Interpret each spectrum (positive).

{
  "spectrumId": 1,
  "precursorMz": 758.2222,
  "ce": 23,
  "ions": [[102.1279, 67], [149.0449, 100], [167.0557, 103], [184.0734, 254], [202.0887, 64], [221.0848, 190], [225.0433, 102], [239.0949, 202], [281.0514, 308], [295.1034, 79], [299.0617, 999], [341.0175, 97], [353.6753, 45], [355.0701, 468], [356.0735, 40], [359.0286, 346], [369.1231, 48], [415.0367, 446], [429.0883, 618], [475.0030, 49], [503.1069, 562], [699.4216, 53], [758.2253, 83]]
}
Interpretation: Unassigned. RT = 5.6 min

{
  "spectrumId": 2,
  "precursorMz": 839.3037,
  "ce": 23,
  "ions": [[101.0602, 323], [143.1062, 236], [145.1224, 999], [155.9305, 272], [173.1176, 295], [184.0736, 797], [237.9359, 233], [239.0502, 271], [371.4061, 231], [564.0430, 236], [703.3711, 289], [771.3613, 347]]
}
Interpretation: No annotation. RT = 5.6 min

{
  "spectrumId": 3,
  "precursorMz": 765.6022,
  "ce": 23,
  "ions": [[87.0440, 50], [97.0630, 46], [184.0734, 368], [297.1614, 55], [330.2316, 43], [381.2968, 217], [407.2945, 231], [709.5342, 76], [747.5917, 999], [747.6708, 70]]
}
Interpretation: Precursor loses H2O to 747.5917. RT = 5.7 min

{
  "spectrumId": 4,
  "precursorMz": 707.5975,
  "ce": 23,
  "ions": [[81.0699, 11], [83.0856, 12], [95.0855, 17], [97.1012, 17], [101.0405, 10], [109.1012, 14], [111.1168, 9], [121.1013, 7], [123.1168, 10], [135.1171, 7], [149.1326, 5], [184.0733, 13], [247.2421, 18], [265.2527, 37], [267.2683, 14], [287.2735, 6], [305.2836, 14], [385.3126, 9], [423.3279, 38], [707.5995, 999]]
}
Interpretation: Unknown. RT = 5.7 min

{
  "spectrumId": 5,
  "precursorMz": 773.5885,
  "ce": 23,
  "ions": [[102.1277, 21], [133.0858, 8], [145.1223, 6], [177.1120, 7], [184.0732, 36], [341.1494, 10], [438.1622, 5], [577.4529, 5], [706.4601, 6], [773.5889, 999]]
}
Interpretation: Best ion formula, uncertain: C43H83NO8P+. RT = 5.7 min

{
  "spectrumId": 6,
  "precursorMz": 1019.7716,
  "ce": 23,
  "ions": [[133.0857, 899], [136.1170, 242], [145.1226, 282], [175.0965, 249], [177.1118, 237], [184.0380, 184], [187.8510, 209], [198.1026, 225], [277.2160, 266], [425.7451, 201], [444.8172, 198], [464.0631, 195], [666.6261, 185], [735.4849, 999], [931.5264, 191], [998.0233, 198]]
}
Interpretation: Not annotated. RT = 6.0 min

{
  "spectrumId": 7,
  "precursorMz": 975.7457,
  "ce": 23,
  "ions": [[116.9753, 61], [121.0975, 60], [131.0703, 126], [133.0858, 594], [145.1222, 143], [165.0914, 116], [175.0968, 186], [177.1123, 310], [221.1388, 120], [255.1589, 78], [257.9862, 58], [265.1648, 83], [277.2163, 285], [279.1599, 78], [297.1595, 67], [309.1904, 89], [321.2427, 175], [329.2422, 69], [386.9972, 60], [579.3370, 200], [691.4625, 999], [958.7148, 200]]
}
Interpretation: Unknown. RT = 6.1 min

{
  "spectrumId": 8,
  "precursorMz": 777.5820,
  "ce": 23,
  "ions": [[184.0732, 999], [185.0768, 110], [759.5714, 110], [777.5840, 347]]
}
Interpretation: A weak lead: PC 34:1;O, C42H82NO9P, [M+H]+. What was isolated is the M+1 isotope of that ion. RT = 6.1 min

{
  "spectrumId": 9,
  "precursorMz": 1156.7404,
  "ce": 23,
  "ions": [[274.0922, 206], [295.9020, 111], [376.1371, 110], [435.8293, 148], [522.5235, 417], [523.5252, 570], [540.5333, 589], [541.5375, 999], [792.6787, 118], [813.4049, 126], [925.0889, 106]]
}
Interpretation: The ion is C57H107N2O21+. What was isolated is the M+1 isotope of that ion. RT = 6.1 min

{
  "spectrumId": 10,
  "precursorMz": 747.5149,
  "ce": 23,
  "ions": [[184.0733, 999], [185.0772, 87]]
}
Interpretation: Ranked ion formulas (unconfirmed): C42H71N2O9+ 0.34. RT = 6.2 min

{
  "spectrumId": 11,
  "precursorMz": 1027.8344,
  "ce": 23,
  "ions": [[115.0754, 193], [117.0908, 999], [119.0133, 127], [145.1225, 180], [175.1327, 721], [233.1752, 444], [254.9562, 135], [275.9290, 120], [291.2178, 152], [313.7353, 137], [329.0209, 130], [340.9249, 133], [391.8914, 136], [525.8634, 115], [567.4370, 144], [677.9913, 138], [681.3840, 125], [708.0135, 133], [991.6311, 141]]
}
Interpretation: Not annotated. RT = 6.2 min

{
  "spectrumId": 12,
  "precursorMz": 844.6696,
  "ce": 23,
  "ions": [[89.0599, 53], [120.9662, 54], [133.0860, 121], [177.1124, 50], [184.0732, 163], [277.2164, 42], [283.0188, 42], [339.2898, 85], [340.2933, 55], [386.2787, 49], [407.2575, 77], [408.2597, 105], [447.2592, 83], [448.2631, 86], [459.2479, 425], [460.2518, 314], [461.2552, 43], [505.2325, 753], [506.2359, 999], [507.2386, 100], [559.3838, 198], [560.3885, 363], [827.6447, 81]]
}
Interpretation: Not annotated. The spectrum may be mixed. RT = 6.3 min

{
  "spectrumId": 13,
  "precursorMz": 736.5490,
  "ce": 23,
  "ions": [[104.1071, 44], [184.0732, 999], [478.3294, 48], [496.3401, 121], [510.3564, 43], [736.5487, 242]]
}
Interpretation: Ion C39H79NO9P+, likely [M+H]+ of C39H78NO9P; structure open. RT = 6.3 min.
Assigned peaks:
104.1071: C5H14NO+
184.0732: C5H15NO4P+
478.3294: C24H49NO6P+
496.3401: C24H51NO7P+
510.3564: C25H53NO7P+
736.5487: C39H79NO9P+ precursor

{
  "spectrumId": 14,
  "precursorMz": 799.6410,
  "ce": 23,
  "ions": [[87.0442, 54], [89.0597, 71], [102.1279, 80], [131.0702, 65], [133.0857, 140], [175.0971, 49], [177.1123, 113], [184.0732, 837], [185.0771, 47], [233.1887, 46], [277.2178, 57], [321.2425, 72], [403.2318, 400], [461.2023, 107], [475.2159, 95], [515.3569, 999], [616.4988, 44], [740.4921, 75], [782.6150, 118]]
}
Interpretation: Precursor loses NH3 to 782.6150. RT = 6.3 min

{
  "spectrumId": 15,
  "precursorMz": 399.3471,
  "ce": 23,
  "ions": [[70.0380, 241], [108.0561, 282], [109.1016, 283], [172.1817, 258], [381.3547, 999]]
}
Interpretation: Best ion formula, uncertain: C24H47O4+. The spectrum may be mixed. RT = 6.4 min

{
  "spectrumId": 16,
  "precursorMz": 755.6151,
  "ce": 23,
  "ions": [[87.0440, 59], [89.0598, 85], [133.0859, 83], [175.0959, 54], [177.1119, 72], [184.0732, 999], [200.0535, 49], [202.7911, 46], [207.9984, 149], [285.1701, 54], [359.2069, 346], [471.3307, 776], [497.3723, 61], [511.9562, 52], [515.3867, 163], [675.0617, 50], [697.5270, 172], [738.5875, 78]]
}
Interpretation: Unassigned. RT = 6.5 min

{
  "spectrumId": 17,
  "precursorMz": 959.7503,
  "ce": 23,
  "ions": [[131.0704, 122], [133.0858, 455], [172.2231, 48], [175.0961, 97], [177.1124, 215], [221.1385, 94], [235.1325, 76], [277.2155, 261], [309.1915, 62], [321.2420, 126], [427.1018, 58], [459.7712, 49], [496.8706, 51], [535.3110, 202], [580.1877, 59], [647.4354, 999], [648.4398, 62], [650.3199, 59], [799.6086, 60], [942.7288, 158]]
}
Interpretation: No annotation. RT = 6.5 min

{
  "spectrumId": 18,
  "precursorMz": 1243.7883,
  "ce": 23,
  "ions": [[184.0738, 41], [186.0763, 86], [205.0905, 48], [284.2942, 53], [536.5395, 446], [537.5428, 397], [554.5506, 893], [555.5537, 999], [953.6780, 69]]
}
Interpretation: Best ion formula, uncertain: C61H115N2O23+. Much of the strong signal is not assigned to this ion. RT = 6.6 min

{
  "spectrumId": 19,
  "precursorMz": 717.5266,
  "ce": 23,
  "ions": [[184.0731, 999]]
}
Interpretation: Best ion formula, uncertain: C39H75NO8P+. RT = 6.7 min

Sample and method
Species: Homo sapiens
Acquired on: Thermo Orbitrap Exploris 240
Run details: time: 48 hours post infection; material: cultured fibroblast cells; treatment: HCMV infection (TB40/E-GFP); strain: HFF-hTERT fibroblasts; chromatography: Reversed phase; Phenomenex Kinetex C18 (100 x 2.1mm,2.6um)
Project: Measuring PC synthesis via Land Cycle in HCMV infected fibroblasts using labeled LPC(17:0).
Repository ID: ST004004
